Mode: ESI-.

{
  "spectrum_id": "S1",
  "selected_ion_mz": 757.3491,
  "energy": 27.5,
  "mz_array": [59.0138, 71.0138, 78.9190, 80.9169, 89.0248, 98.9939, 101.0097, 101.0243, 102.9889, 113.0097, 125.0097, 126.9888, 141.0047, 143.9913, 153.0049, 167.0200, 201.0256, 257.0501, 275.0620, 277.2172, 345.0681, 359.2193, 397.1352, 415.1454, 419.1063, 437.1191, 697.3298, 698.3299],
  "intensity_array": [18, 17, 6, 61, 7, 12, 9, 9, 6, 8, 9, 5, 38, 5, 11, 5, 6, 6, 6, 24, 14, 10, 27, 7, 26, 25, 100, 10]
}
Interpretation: Losses from the precursor: C2H4O2 to 697.3298. Small ions: 101.0243 C4H5O3-, 89.0248 C3H5O3-, 71.0138 C3H3O2-, 59.0138 C2H3O2-.

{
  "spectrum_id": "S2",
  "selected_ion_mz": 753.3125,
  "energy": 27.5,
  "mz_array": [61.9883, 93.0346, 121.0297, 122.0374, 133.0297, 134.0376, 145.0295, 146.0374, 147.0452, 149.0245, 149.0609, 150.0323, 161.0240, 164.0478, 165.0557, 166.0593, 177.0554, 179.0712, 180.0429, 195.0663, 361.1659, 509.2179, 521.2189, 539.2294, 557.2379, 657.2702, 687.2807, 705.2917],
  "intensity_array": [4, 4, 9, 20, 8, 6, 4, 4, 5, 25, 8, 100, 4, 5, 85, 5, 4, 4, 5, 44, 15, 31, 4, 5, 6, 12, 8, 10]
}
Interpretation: Tentatively COc1cc(C(O)C(CO)Oc2ccc(CC(CO)C(CO)Cc3ccc(OC(CO)C(O)c4ccc(O)c(OC)c4)c(OC)c3)cc2OC)ccc1O or a related isomer (C40H50O14, [M-H]-). Class: Dibenzylbutane lignans. Confidence 0.51.
Peaks: 93.0346 = C6H5O- | 121.0297 = C7H5O2- | 122.0374 = C7H6O2-• | 133.0297 = C8H5O2- | 145.0295 = C9H5O2- | 147.0452 = C9H7O2- | 149.0245 = C8H5O3- | 149.0609 = C9H9O2- | 150.0323 = C8H6O3-• | 165.0557 = C9H9O3- | 179.0712 = C10H11O3- | 195.0663 = C10H11O4- | 361.1659 = C20H25O6- | 509.2179 = C29H33O8- | 521.2189 = C30H33O8- | 539.2294 = C30H35O9- | 557.2379 = C30H37O10- | 657.2702 = C38H41O10- loss of C2H8O4 | 687.2807 = C39H43O11- loss of CH6O3 | 705.2917 = C39H45O12- loss of CH4O2
Candidates for C40H50O14 [M-H]-, with the chance of each: 0.29 COc1cc(C(O)C(CO)Oc2ccc(CC(CO)C(CO)Cc3ccc(OC(CO)C(O)c4ccc(O)c(OC)c4)c(OC)c3)cc2OC)ccc1O | 0.05 COc1cc(CC(CO)C(CO)Cc2ccc(OC(CO)C(O)c3ccc(OC(CO)C(O)c4ccc(O)c(OC)c4)c(OC)c3)c(OC)c2)ccc1O (in silico) | 0.66 other

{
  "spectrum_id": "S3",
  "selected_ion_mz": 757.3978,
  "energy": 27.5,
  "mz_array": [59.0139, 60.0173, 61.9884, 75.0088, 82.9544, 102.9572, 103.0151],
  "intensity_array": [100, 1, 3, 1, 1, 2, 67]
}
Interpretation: Small ions: 59.0139 C2H3O2-.

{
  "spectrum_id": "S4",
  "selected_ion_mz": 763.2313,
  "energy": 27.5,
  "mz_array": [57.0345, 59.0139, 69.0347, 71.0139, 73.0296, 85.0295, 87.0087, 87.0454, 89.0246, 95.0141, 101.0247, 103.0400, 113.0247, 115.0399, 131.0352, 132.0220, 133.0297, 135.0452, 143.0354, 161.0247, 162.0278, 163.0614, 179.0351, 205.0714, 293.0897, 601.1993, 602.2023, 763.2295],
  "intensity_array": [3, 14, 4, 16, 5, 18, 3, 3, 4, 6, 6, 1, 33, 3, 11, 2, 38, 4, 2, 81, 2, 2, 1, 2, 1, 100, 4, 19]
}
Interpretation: Ion formula probably C32H43O21-. Confidence 0.71.
Peaks: 59.0139 = C2H3O2- | 69.0347 = C4H5O- | 71.0139 = C3H3O2- | 73.0296 = C3H5O2- | 85.0295 = C4H5O2- | 89.0246 = C3H5O3- | 95.0141 = C5H3O2- | 101.0247 = C4H5O3- | 113.0247 = C5H5O3- | 131.0352 = C5H7O4- | 133.0297 = C8H5O2- | 161.0247 = C9H5O3- | 601.1993 = C23H37O18- | 763.2295 = C32H43O21- precursor

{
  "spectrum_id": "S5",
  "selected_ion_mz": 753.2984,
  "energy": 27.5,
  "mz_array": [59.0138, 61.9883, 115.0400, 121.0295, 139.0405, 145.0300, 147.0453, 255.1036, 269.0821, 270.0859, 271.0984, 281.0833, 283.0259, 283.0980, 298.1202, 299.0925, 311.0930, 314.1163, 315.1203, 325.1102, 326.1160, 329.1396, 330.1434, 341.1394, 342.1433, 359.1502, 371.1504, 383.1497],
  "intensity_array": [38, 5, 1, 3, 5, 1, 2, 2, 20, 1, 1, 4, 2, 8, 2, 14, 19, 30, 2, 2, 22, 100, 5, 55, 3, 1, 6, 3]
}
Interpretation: Small ions: 139.0405 C7H7O3-, 59.0138 C2H3O2-.

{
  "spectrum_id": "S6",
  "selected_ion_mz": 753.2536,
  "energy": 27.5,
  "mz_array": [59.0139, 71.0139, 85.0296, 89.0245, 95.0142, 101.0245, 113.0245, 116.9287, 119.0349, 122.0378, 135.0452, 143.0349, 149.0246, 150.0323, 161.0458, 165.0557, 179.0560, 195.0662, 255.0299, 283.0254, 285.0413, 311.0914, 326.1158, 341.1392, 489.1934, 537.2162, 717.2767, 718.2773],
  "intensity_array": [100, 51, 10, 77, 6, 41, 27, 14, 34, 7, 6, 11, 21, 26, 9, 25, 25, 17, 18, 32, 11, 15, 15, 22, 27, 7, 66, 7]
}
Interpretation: Losses from the precursor: HCl to 717.2767. Small ions: 113.0245 C5H5O3-, 101.0245 C4H5O3-, 95.0142 C5H3O2-, 89.0245 C3H5O3-, 85.0296 C4H5O2-, 71.0139 C3H3O2-, 59.0139 C2H3O2-.

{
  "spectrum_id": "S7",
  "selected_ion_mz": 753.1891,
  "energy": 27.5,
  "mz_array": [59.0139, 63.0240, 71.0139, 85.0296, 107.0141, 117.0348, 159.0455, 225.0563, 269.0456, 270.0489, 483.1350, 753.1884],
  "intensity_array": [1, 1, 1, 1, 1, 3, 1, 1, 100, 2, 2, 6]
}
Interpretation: Tentatively CC1OC(OCC2OC(Oc3cc(O)c4c(=O)cc(-c5ccc(O)cc5)oc4c3)C(OC3OC(C(=O)O)C(O)C(O)C3O)C(O)C2O)C(O)C(O)C1O or a related isomer (C33H38O20, [M-H]-). Class: Flavonoids. Confidence 0.53.
Peaks: 269.0456 = C15H9O5- | 753.1884 = C33H37O20- precursor
Candidates for C33H38O20 [M-H]-, with the chance of each: 0.18 CC1OC(OCC2OC(Oc3cc(O)c4c(=O)cc(-c5ccc(O)cc5)oc4c3)C(OC3OC(C(=O)O)C(O)C(O)C3O)C(O)C2O)C(O)C(O)C1O | 0.82 other

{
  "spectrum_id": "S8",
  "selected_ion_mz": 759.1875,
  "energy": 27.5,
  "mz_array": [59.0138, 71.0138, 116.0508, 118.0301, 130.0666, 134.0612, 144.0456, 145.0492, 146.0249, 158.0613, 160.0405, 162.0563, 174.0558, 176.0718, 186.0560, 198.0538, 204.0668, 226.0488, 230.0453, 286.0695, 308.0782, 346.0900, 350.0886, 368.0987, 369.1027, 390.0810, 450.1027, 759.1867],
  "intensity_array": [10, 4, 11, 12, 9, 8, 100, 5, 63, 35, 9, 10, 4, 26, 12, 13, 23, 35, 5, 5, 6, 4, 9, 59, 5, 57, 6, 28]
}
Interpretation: Small ions: 130.0666 C9H8N-, 116.0508 C8H6N-, 59.0138 C2H3O2-.

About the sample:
Organism listed for the study: Clematis chinensis
Mass spectrometer: Q Exactive
Data set: Reference metabolome of Clematis chinensis, several tissues, redundant spectra removed
